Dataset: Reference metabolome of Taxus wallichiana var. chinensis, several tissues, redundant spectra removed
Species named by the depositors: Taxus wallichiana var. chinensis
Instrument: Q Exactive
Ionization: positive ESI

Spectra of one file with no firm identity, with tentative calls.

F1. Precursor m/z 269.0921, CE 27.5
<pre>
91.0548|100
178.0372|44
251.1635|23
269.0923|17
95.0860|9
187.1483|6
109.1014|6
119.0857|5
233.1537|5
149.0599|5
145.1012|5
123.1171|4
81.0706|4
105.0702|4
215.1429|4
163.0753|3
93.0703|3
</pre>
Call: Likely formula C15H12N2O3 ([M+H]+, ion C15H13N2O3+). Estimated probability 0.89.
Peaks: 91.0548: C7H7+ | 149.0599: C9H9O2+ | 178.0372: C8H6N2O3+• | 269.0923: C15H13N2O3+ precursor

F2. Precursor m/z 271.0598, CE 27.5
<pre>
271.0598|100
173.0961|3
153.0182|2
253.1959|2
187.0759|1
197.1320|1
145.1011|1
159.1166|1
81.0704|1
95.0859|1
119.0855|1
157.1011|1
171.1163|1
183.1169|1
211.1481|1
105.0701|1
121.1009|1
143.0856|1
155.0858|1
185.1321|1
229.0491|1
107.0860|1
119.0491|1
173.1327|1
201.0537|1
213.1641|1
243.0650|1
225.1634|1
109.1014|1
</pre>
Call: Mass differences fit CO to 243.0650, C2H2O to 229.0491. Small ions: 105.0701 C8H9+, 81.0704 C6H9+. No confident formula. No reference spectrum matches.

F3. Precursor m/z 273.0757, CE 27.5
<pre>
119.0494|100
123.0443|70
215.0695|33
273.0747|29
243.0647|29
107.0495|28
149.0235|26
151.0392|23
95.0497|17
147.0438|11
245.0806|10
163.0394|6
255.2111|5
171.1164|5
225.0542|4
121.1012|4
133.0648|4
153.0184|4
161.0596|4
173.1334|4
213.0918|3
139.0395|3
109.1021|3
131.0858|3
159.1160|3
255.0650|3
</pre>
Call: Likely formula C15H12O5 ([M+H]+, ion C15H13O5+). Estimated probability 0.78.
Candidates for C15H12O5 [M+H]+, with the chance of each: BIDD:ER0071, O=C1c2c(O)cc(O)cc2OCC1c1ccc(O)cc1 0.36 | other 0.64
Peaks: 95.0497: C6H7O+ | 107.0495: C7H7O+ | 119.0494: C8H7O+ | 123.0443: C7H7O2+ | 147.0438: C9H7O2+ | 149.0235: C8H5O3+ | 151.0392: C8H7O3+ | 163.0394: C9H7O3+ | 215.0695: C13H11O3+ loss of C2H2O2 | 225.0542: C14H9O3+ loss of CH4O2 | 243.0647: C14H11O4+ loss of CH2O | 245.0806: C14H13O4+ loss of CO | 273.0747: C15H13O5+ precursor

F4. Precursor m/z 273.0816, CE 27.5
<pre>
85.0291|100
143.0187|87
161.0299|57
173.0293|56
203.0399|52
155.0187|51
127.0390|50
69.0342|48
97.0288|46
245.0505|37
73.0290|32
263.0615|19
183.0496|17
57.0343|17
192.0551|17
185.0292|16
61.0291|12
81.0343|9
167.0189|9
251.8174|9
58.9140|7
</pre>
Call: Mass differences fit C2H4 to 245.0505. No confident formula. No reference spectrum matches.

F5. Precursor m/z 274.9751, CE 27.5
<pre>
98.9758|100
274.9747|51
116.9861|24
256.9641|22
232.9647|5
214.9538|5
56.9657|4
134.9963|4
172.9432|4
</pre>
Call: Reads as inorganic or metal-containing ion. Estimated probability 0.80.

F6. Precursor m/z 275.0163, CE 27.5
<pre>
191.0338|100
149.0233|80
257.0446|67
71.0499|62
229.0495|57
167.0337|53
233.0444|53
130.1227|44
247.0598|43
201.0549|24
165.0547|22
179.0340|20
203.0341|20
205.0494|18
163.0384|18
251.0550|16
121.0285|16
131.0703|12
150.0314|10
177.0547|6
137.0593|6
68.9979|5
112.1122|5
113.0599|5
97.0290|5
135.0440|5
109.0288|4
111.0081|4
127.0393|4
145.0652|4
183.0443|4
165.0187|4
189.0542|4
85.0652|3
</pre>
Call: No confident formula. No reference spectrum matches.

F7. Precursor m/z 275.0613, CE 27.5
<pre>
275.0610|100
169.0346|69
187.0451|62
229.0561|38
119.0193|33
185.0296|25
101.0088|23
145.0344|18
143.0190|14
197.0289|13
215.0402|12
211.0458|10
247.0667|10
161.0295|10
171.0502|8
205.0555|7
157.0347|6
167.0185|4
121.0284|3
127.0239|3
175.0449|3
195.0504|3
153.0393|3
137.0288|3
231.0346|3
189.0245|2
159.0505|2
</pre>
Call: Mass differences fit CH2O2 to 229.0561, C2H4O2 to 215.0402, CH2O2 + H2O to 211.0458, C5H8O4 to 143.0190. No confident formula. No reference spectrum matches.

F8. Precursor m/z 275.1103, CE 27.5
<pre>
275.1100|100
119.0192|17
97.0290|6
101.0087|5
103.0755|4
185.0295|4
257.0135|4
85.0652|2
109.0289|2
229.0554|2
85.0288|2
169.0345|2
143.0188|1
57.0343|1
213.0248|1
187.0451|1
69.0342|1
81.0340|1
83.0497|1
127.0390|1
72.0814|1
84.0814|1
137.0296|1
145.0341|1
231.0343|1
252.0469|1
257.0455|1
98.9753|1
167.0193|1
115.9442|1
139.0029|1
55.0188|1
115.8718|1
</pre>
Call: Small ions: 109.0289 C6H5O2+, 103.0755 C5H11O2+, 85.0652 C5H9O+, 85.0288 C4H5O2+, 83.0497 C5H7O+, 81.0340 C5H5O+. No confident formula. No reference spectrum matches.

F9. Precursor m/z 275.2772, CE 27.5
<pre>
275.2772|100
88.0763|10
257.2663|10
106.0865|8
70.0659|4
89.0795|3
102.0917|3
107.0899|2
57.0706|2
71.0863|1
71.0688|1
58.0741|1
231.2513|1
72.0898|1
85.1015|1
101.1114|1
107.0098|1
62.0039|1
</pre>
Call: Mass differences fit H2O to 257.2663. No confident formula. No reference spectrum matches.

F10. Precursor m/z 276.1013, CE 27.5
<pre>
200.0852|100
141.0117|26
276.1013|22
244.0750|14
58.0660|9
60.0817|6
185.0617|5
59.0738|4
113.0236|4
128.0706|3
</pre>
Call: Mass differences fit CH4O to 244.0750. Ranked ion formulas (unconfirmed): C10H18N3O4S+ (63% of fragment height). The first would be C10H17N3O4S as [M+H]+. Assuming C10H18N3O4S+: main product ions: 244.0750 C9H14N3O3S+, 200.0852 C8H14N3OS+, 141.0117 C5H5N2OS+, 60.0817 C3H10N+, 58.0660 C3H8N+. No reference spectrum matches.

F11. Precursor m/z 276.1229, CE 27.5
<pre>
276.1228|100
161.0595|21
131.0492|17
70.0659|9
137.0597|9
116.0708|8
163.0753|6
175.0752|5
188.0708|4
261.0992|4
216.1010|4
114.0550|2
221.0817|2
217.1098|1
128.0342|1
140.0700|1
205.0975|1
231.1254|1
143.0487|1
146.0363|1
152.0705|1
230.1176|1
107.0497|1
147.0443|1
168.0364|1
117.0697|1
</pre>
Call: Likely formula C15H17NO4 ([M+H]+, ion C15H18NO4+). Estimated probability 0.83.
Candidates for C15H17NO4 [M+H]+, with the chance of each: COc1cc(C=CC=[N+]2CCCC2C(=O)[O-])ccc1O 0.51 | other 0.49
Peaks: 70.0659: C4H8N+ | 114.0550: C5H8NO2+ | 116.0708: C5H10NO2+ | 128.0342: C5H6NO3+ | 131.0492: C9H7O+ | 137.0597: C8H9O2+ | 140.0700: C7H10NO2+ | 143.0487: C10H7O+ | 152.0705: C8H10NO2+ | 161.0595: C10H9O2+ | 163.0753: C10H11O2+ | 175.0752: C11H11O2+ | 188.0708: C11H10NO2+ loss of C4H8O2 | 221.0817: C12H13O4+ loss of C3H5N | 230.1176: C14H16NO2+ loss of CH2O2 | 261.0992: C14H15NO4+• | 276.1228: C15H18NO4+ precursor

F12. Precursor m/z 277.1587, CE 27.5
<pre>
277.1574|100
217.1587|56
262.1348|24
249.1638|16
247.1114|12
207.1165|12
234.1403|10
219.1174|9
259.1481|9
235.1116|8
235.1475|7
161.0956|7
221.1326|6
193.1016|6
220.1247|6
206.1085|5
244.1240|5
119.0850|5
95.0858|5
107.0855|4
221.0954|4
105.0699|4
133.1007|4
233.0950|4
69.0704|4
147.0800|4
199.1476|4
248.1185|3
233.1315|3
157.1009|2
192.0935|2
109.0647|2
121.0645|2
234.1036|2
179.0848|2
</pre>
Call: Ion formula C20H21O+; adduct and structure open. Estimated probability 0.99.
Peaks: 69.0704: C5H9+ | 95.0858: C7H11+ | 105.0699: C8H9+ | 107.0855: C8H11+ | 119.0850: C9H11+ | 133.1007: C10H13+ | 147.0800: C10H11O+ | 161.0956: C11H13O+ | 193.1016: C15H13+ loss of C5H8O | 207.1165: C16H15+ loss of C4H6O | 219.1174: C17H15+ loss of C3H6O | 220.1247: C17H16+• | 221.0954: C16H13O+ loss of C4H8 | 221.1326: C17H17+ loss of C3H4O | 234.1403: C18H18+• | 235.1116: C17H15O+ loss of C3H6 | 235.1475: C18H19+ loss of C2H2O | 247.1114: C18H15O+ loss of C2H6 | 249.1638: C19H21+ loss of CO | 259.1481: C20H19+ loss of H2O | 262.1348: C19H18O+• | 277.1574: C20H21O+ precursor

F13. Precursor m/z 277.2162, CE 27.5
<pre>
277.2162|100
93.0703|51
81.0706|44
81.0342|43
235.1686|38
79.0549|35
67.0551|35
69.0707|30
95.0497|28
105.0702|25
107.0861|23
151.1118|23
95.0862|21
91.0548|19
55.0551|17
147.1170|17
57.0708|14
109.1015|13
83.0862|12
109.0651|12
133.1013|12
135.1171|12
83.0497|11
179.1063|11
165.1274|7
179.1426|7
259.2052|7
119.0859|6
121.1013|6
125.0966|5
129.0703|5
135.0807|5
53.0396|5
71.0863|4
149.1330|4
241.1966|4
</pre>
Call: A weak lead: FA 18:3;O, C18H30O3, [M+H-H2O]+. Estimated probability 0.54.
Peaks: 53.0396: C4H5+ | 55.0551: C4H7+ | 57.0708: C4H9+ | 67.0551: C5H7+ | 69.0707: C5H9+ | 71.0863: C5H11+ | 79.0549: C6H7+ | 81.0342: C5H5O+ | 81.0706: C6H9+ | 83.0497: C5H7O+ | 83.0862: C6H11+ | 91.0548: C7H7+ | 93.0703: C7H9+ | 95.0497: C6H7O+ | 95.0862: C7H11+ | 105.0702: C8H9+ | 107.0861: C8H11+ | 109.0651: C7H9O+ | 109.1015: C8H13+ | 119.0859: C9H11+ | 121.1013: C9H13+ | 125.0966: C8H13O+ | 129.0703: C10H9+ | 133.1013: C10H13+ | 135.0807: C9H11O+ | 135.1171: C10H15+ | 147.1170: C11H15+ | 149.1330: C11H17+ | 151.1118: C10H15O+ | 165.1274: C11H17O+ | 179.1063: C11H15O2+ loss of C7H14 | 179.1426: C12H19O+ loss of C6H10O | 235.1686: C15H23O2+ loss of C3H6 | 259.2052: C18H27O+ loss of H2O | 277.2162: C18H29O2+ precursor

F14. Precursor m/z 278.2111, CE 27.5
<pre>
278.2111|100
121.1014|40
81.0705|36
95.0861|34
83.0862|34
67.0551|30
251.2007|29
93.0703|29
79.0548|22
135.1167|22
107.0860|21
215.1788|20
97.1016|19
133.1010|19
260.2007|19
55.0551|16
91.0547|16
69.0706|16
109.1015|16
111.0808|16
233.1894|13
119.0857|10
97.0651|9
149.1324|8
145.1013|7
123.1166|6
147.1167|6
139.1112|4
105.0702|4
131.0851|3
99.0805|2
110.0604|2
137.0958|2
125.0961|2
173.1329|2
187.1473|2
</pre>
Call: Best ion formula, uncertain: C17H28NO2+. Estimated probability 0.82.
Peaks: 55.0551: C4H7+ | 67.0551: C5H7+ | 69.0706: C5H9+ | 79.0548: C6H7+ | 81.0705: C6H9+ | 83.0862: C6H11+ | 91.0547: C7H7+ | 93.0703: C7H9+ | 95.0861: C7H11+ | 97.0651: C6H9O+ | 97.1016: C7H13+ | 99.0805: C6H11O+ | 105.0702: C8H9+ | 107.0860: C8H11+ | 109.1015: C8H13+ | 110.0604: C6H8NO+ | 111.0808: C7H11O+ | 119.0857: C9H11+ | 121.1014: C9H13+ | 123.1166: C9H15+ | 125.0961: C8H13O+ | 131.0851: C10H11+ | 133.1010: C10H13+ | 135.1167: C10H15+ | 137.0958: C9H13O+ | 139.1112: C9H15O+ | 145.1013: C11H13+ | 147.1167: C11H15+ | 149.1324: C11H17+ | 173.1329: C13H17+ | 215.1788: C16H23+ loss of CH5NO2 | 233.1894: C16H25O+ loss of CH3NO | 251.2007: C16H27O2+ loss of HCN | 260.2007: C17H26NO+ loss of H2O | 278.2111: C17H28NO2+ precursor

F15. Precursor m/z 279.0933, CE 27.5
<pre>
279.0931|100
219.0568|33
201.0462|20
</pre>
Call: Best ion formula, uncertain: C18H16OP+.

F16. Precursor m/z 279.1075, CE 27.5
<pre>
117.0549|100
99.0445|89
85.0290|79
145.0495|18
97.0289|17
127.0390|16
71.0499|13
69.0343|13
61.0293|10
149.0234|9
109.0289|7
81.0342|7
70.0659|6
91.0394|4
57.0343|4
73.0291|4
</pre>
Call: Likely formula C11H18O8 ([M+H]+, ion C11H19O8+). Estimated probability 0.76.
Peaks: 57.0343: C3H5O+ | 61.0293: C2H5O2+ | 69.0343: C4H5O+ | 71.0499: C4H7O+ | 73.0291: C3H5O2+ | 81.0342: C5H5O+ | 85.0290: C4H5O2+ | 91.0394: C3H7O3+ | 97.0289: C5H5O2+ | 99.0445: C5H7O2+ | 109.0289: C6H5O2+ | 117.0549: C5H9O3+ | 127.0390: C6H7O3+ | 145.0495: C6H9O4+ | 149.0234: C8H5O3+
